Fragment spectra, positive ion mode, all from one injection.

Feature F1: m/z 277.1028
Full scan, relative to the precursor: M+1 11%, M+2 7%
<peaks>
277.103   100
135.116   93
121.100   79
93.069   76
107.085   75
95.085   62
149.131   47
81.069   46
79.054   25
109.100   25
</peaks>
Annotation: Tentative composition C10H17N2O7+. This spectrum alone may not be enough to confirm it. Estimated probability 0.56. RT = 0.8 min CE 27.
Annotated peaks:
277.103 precursor
121.100 C9H13+ (CH4N2O7 lost)
109.100 C8H13+ (C2H4N2O7 lost)
107.085 C8H11+ (C2H6N2O7 lost)
95.085 C7H11+ (C3H6N2O7 lost)
93.069 C7H9+ (C3H8N2O7 lost)
81.069 C6H9+ (C4H8N2O7 lost)
79.054 C6H7+ (C4H10N2O7 lost)

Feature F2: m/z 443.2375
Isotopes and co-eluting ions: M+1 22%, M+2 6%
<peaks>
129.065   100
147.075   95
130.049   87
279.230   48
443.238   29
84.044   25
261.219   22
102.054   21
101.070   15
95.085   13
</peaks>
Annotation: Low-mass fragments fit 130.049 C5H8NO3+, 102.054 C4H8NO2+, 101.070 C4H9N2O+, 95.085 C7H11+, 84.044 C4H6NO+. Ranked ion formulas (unconfirmed): C21H35N2O8+ (100% of fragment height). RT = 0.8 min CE 27.

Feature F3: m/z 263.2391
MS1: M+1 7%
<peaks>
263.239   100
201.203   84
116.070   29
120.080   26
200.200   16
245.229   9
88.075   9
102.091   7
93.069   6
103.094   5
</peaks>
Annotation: Unassigned. RT = 0.8 min CE 27.

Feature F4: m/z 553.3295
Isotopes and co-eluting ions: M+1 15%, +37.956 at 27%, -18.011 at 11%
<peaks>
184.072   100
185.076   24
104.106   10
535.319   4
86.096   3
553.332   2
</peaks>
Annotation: Tentatively the lipid LPC 18:2;O2 (C26H50NO9P, [M+H]+). The selected precursor is its M+1 isotope peak. Estimated probability 0.67. RT = 0.8 min CE 27.

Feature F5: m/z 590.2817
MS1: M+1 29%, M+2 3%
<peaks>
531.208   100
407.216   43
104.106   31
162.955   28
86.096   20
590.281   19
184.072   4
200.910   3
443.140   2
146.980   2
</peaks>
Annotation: Tentative composition C26H50KNO9P+. This ion alone may not settle the call. Estimated probability 0.59. RT = 0.8 min CE 27.
Annotated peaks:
590.281 precursor
531.208 C23H41KO9P+ (C3H9N lost)
162.955 C2H5KO4P+
104.106 C5H14NO+
86.096 C5H12N+

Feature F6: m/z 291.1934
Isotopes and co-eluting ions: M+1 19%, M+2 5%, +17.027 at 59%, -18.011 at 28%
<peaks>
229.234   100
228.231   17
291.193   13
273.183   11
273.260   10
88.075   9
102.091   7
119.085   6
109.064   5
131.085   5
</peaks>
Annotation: Tentative composition C18H27O3+. RT = 0.8 min CE 27.

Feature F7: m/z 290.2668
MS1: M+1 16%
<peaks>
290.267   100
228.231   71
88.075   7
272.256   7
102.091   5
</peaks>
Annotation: C16H36NO3+; most likely C16H35NO3 as [M+H]+. No structure assigned. Estimated probability 0.81. RT = 0.8 min CE 27.
Annotated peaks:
290.267 precursor
272.256 C16H34NO2+ (H2O lost)
228.231 C14H30NO+ (C2H6O2 lost)
102.091 C5H12NO+ (C11H24O2 lost)
88.075 C4H10NO+
Candidates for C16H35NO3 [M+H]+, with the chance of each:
N,N-bis(2-hydroxyethyl)dodecan-1-amine oxide, CCCCCCCCCCCC[N+]([O-])(CCO)CCO (23%)
2-[decyl-[2-(2-hydroxyethoxy)ethyl]amino]ethanol, CCCCCCCCCCN(CCO)CCOCCO (21%)
1-[bis(2-hydroxyethyl)amino]dodecan-2-ol, CCCCCCCCCCC(O)CN(CCO)CCO (5%)
none of these (51%)

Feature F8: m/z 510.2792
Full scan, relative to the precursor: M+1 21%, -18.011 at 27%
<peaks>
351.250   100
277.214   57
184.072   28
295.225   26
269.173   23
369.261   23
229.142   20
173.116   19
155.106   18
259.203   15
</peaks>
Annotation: Ranked ion formulas (unconfirmed): C23H45NO9P+ (100% of fragment height). RT = 0.8 min CE 27.

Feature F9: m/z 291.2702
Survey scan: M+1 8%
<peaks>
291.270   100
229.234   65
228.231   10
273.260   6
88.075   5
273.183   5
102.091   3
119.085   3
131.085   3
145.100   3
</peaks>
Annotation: Tentative composition C16H36NO3+. The selected precursor is its M+1 isotope peak. RT = 0.9 min CE 27.

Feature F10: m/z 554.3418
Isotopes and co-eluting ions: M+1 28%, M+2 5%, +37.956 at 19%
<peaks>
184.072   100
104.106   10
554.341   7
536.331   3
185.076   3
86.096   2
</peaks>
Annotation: C26H53NO9P+; most likely C26H52NO9P as [M+H]+. No structure assigned. Estimated probability 0.97. RT = 0.9 min CE 27.
Annotated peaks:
554.341 precursor
184.072 C5H15NO4P+
104.106 C5H14NO+
Candidates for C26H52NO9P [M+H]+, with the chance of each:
CC(=O)OC(COCCCCCCCCCCCCCCCC(=O)O)COP(=O)([O-])OCC[N+](C)(C)C (9%)
none of these (91%)

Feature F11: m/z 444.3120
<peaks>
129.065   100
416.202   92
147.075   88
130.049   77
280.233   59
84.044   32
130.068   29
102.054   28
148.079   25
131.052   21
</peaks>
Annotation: Low-mass fragments fit 130.049 C5H8NO3+, 102.054 C4H8NO2+, 84.044 C4H6NO+. The spectrum may be mixed. RT = 0.9 min CE 27.

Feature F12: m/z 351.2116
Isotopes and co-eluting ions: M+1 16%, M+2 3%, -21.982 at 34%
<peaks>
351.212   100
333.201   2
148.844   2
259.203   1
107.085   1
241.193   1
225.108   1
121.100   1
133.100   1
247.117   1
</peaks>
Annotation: Tentative composition C18H32NaO5+. This ion alone may not settle the call. Estimated probability 0.75. RT = 0.9 min CE 27.
Annotated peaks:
351.212 precursor
333.201 C18H30NaO4+ (H2O lost)
225.108 C10H18NaO4+ (C8H14O lost)
133.100 C10H13+
121.100 C9H13+
107.085 C8H11+

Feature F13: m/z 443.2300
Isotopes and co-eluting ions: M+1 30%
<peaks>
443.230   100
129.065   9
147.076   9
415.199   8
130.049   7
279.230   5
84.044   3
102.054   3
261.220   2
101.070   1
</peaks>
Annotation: Low-mass fragments fit 130.049 C5H8NO3+, 102.054 C4H8NO2+, 101.070 C4H9N2O+, 84.044 C4H6NO+. RT = 0.9 min CE 27.

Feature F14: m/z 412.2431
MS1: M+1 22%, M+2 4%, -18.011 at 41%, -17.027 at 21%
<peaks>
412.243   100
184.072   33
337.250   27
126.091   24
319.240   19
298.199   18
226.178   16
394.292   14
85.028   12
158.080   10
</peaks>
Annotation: Composition C18H39NO7P+; not identified further. This scan alone may not settle the call. Estimated probability 0.95. RT = 0.9 min CE 27.
Annotated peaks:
412.243 precursor
337.250 C17H38O4P+ (CHNO3 lost)
319.240 C17H36O3P+ (CH3NO4 lost)
298.199 C16H28NO4+ (C2H11O3P lost)
226.178 C13H24NO2+ (C5H15O5P lost)
184.072 C5H15NO4P+
158.080 C7H12NO3+
126.091 C7H12NO+
85.028 C4H5O2+

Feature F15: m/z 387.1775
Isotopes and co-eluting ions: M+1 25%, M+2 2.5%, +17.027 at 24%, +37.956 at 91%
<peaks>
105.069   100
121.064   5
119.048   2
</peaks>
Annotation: [M+H]+ of C22H26O6; best candidate, uncertain: Cc1ccc(C2OC3COC(c4ccc(C)cc4)OC3C(C(O)CO)O2)cc1. Estimated probability 0.66. RT = 0.9 min CE 27.
Annotated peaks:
121.064 C8H9O+
105.069 C8H9+
Candidates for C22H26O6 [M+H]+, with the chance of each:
Cc1ccc(C2OC3COC(c4ccc(C)cc4)OC3C(C(O)CO)O2)cc1 (66%)
Cc1ccccc1C1OC2COC(c3ccccc3C)OC2C(C(O)CO)O1 (3%)
none of these (31%)

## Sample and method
Species: Helicoverpa armigera
Mass spectrometer: Thermo Fusion Tribrid Orbitrap
Material: whole larvae
Treatment: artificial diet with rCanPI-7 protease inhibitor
Method: positive mode
Time: early response (0.5-6 h)
Medium: artificial diet
Sample: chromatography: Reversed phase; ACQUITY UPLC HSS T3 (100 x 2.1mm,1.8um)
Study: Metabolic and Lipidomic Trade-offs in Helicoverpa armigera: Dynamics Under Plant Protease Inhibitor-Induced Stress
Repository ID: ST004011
